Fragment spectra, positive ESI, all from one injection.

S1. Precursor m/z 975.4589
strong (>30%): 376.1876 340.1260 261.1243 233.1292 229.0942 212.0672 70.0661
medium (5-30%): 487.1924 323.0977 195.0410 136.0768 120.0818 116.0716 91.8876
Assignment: Ion C47H63N10O13+, likely [M+H]+ of C47H62N10O13; structure open. Likely class: Polypeptides. Retention time: 6.6 min.
Assigned peaks: m/z 70.0661 C4H8N+ | m/z 116.0716 C5H10NO2+ | m/z 120.0818 C8H10N+ | m/z 136.0768 C8H10NO+ | m/z 195.0410 C8H7N2O4+ | m/z 212.0672 C8H10N3O4+ | m/z 229.0942 C8H13N4O4+ | m/z 233.1292 C13H17N2O2+ | m/z 261.1243 C14H17N2O3+ | m/z 376.1876 C19H26N3O5+

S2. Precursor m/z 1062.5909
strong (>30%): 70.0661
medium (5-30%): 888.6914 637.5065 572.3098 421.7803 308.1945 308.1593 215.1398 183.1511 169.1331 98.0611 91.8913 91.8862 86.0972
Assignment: Fragments with one fitting formula: 86.0972 C5H12N+. Retention time: 6.7 min.

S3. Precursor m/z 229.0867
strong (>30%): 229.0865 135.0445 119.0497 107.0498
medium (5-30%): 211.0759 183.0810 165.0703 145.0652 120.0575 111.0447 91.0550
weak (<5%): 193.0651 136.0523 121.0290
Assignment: [M+H]+ of C14H12O3, probably O=C1C=C(C=Cc2ccc(O)cc2)C=C(O)C1. Likely class: Stilbenes. Retention time: 6.7 min.
Candidates for C14H12O3 [M+H]+, with the chance of each: 75% O=C1C=C(C=Cc2ccc(O)cc2)C=C(O)C1 | 25% not listed
Assigned peaks: m/z 91.0550 C7H7+ benzyl/tropylium | m/z 107.0498 C7H7O+ | m/z 111.0447 C6H7O2+ from *C1=CC(=O)CC(O)=C1 | m/z 119.0497 C8H7O+ from *C=Cc1ccc(O)cc1 | m/z 135.0445 C8H7O2+ from *C=CC1=CC(=O)CC(O)=C1 | m/z 145.0652 C10H9O+ | m/z 165.0703 C13H9+ | m/z 183.0810 C13H11O+ | m/z 211.0759 C14H11O2+ | m/z 229.0865 C14H13O3+ precursor

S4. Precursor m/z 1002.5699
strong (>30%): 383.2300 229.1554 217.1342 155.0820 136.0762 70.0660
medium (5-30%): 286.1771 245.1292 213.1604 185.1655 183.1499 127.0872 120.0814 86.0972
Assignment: Ion formula probably C52H76N9O11+. Retention time: 6.7 min.
Assigned peaks: m/z 70.0660 C4H8N+ | m/z 86.0972 C5H12N+ | m/z 120.0814 C8H10N+ | m/z 127.0872 C6H11N2O+ | m/z 136.0762 C8H10NO+ | m/z 155.0820 C7H11N2O2+ | m/z 183.1499 C10H19N2O+ | m/z 185.1655 C10H21N2O+ | m/z 213.1604 C11H21N2O2+ | m/z 217.1342 C13H17N2O+ | m/z 229.1554 C11H21N2O3+ | m/z 245.1292 C14H17N2O2+ | m/z 286.1771 C13H24N3O4+

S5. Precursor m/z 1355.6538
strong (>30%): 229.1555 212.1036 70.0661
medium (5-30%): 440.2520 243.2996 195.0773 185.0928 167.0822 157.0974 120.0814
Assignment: Fragments with one fitting formula: 167.0822 C8H11N2O2+, 157.0974 C7H13N2O2+, 120.0814 C8H10N+. Retention time: 6.8 min.

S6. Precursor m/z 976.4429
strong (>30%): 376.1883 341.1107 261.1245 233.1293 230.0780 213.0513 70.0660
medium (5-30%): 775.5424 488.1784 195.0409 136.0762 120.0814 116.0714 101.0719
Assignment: Ion formula probably C47H62N9O14+. Likely class: Polypeptides. Retention time: 6.8 min.
Assigned peaks: m/z 70.0660 C4H8N+ | m/z 101.0719 C4H9N2O+ | m/z 116.0714 C5H10NO2+ | m/z 120.0814 C8H10N+ | m/z 136.0762 C8H10NO+ | m/z 195.0409 C8H7N2O4+ | m/z 213.0513 C8H9N2O5+ | m/z 230.0780 C8H12N3O5+ | m/z 233.1293 C13H17N2O2+ | m/z 261.1245 C14H17N2O3+

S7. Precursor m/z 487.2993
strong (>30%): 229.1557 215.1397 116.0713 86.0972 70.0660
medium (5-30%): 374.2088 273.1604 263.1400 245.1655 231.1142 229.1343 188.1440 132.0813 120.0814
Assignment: Ion formula probably C20H39N8O6+. The call may need more than this one scan. Retention time: 6.7 min.
Assigned peaks: m/z 70.0660 C4H8N+ | m/z 86.0972 C5H12N+ | m/z 116.0713 C5H10NO2+ | m/z 120.0814 C8H10N+ | m/z 132.0813 C9H10N+ | m/z 188.1440 C13H18N+ | m/z 215.1397 C10H19N2O3+ | m/z 229.1343 C14H17N2O+ | m/z 229.1557 C11H21N2O3+ | m/z 231.1142 C13H15N2O2+ | m/z 245.1655 C15H21N2O+ | m/z 263.1400 C14H19N2O3+

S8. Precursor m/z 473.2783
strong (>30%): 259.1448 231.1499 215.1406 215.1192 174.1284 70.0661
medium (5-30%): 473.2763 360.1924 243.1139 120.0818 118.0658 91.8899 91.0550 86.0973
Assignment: Ion formula probably C25H37N4O5+. Retention time: 6.7 min.
Assigned peaks: m/z 70.0661 C4H8N+ | m/z 86.0973 C5H12N+ | m/z 91.0550 C7H7+ | m/z 118.0658 C8H8N+ | m/z 120.0818 C8H10N+ | m/z 174.1284 C12H16N+ | m/z 215.1192 C13H15N2O+ | m/z 215.1406 C10H19N2O3+ | m/z 231.1499 C14H19N2O+ | m/z 243.1139 C14H15N2O2+ | m/z 259.1448 C15H19N2O2+ | m/z 360.1924 C19H26N3O4+ | m/z 473.2763 C25H37N4O5+ precursor

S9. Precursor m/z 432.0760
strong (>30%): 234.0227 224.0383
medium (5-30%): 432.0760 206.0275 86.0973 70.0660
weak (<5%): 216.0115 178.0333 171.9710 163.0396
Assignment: Candidate ion formulas, none certain: C20H18NO8S+ (68% of fragment height). If C20H18NO8S+: assigned ions: 234.0227 C11H8NO3S+, 224.0383 C10H10NO3S+, 206.0275 C10H8NO2S+, 163.0396 C9H7O3+, 70.0660 C4H8N+. Retention time: 6.6 min.

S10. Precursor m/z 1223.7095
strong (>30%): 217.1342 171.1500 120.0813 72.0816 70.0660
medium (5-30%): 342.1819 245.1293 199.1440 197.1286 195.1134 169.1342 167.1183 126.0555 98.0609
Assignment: Ion formula probably C60H95N12O15+. Retention time: 6.7 min.
Assigned peaks: m/z 70.0660 C4H8N+ | m/z 72.0816 C4H10N+ | m/z 98.0609 C5H8NO+ | m/z 120.0813 C8H10N+ | m/z 126.0555 C6H8NO2+ | m/z 167.1183 C9H15N2O+ | m/z 169.1342 C9H17N2O+ | m/z 171.1500 C9H19N2O+ | m/z 195.1134 C10H15N2O2+ | m/z 197.1286 C10H17N2O2+ | m/z 199.1440 C10H19N2O2+ | m/z 217.1342 C13H17N2O+ | m/z 245.1293 C14H17N2O2+ | m/z 342.1819 C19H24N3O3+

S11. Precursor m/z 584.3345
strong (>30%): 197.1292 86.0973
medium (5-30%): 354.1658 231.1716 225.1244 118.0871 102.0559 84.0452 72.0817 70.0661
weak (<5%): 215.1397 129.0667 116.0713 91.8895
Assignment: Candidate ion formulas, none certain: C32H46N3O7+ (70% of fragment height). Fragments with one fitting formula: 118.0871 C5H12NO2+, 102.0559 C4H8NO2+, 86.0973 C5H12N+, 84.0452 C4H6NO+. Retention time: 6.6 min.

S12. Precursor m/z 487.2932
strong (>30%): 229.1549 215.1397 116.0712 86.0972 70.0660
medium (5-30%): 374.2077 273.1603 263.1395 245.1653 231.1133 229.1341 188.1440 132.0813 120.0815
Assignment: Ion C26H39N4O5+, likely [M+H]+ of C26H38N4O5; structure open. This scan alone may not settle the call. Retention time: 6.7 min.
Assigned peaks: m/z 70.0660 C4H8N+ | m/z 86.0972 C5H12N+ | m/z 116.0712 C5H10NO2+ | m/z 120.0815 C8H10N+ | m/z 132.0813 C9H10N+ | m/z 188.1440 C13H18N+ | m/z 215.1397 C10H19N2O3+ | m/z 229.1341 C14H17N2O+ | m/z 229.1549 C11H21N2O3+ | m/z 231.1133 C13H15N2O2+ | m/z 245.1653 C15H21N2O+ | m/z 263.1395 C14H19N2O3+ | m/z 273.1603 C16H21N2O2+ | m/z 374.2077 C20H28N3O4+

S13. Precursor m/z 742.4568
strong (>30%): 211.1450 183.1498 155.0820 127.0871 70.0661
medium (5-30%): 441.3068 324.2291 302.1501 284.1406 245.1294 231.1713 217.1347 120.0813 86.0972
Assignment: Fragments with one fitting formula: 155.0820 C7H11N2O2+, 127.0871 C6H11N2O+, 120.0813 C8H10N+, 86.0972 C5H12N+. Retention time: 6.6 min.

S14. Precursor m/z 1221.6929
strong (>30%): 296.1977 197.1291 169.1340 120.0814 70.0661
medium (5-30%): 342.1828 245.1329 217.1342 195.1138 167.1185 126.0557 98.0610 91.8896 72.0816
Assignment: Fragments with one fitting formula: 169.1340 C9H17N2O+, 167.1185 C9H15N2O+, 126.0557 C6H8NO2+, 120.0814 C8H10N+. Retention time: 6.6 min.

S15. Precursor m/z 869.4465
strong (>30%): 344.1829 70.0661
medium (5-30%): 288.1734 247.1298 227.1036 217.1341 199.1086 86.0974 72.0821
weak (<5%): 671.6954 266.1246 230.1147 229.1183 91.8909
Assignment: Ion C42H61N8O12+, likely [M+H]+ of C42H60N8O12; structure open. Retention time: 6.8 min.
Assigned peaks: m/z 70.0661 C4H8N+ | m/z 86.0974 C5H12N+ | m/z 199.1086 C9H15N2O3+ | m/z 217.1341 C13H17N2O+ | m/z 227.1036 C10H15N2O4+ | m/z 229.1183 C10H17N2O4+ | m/z 230.1147 C9H16N3O4+ | m/z 247.1298 C10H19N2O5+ | m/z 266.1246 C10H20NO7+ | m/z 344.1829 C15H26N3O6+

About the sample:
Species: Bifidobacterium longum
Mass spectrometer: Q Exactive
Sample metadata: time: 18 h; strain: ATCC 15697; treatment: chemical mixture added; extract: methanol-water 1:1; method: C18 reverse phase, positive ESI, Q Exactive
Dataset: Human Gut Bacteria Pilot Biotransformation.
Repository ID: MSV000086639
